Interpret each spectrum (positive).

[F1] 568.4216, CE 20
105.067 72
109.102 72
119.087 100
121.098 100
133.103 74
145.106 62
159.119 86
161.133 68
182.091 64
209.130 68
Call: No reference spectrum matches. No formula scored well. RT = 283 s

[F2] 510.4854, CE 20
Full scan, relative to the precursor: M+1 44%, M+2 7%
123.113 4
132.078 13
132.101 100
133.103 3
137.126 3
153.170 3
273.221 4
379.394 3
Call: Composition C32H64NO3+; not identified further. This scan alone may not settle the call. Confidence 0.93. RT = 293 s.
Annotated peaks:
- 132.101 C6H14NO2+

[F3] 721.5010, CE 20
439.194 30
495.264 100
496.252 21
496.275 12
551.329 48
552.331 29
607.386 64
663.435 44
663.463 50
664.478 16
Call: Ion formula probably C44H70N2O4P+. Another ion of the same compound would help confirm this. Confidence 0.83. RT = 306 s.
Annotated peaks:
- 495.264 C30H40O4P+
- 496.275 C30H41O4P+•
- 551.329 C34H48O4P+
- 663.463 C41H64N2O3P+ loss of C3H6O

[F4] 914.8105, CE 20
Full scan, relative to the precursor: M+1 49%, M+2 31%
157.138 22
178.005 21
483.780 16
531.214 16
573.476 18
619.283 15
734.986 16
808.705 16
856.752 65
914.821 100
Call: Ion formula probably C58H108NO6+. RT = 496 s

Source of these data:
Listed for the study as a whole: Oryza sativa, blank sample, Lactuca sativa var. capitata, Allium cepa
Instrument: Waters Xevo G2 Q-Tof
Sample: organism: Cucumis melo; tissue: leaf, stem; cultivar: Katsura ooshirouri; growth med: soil (promix and vermiculite)
Data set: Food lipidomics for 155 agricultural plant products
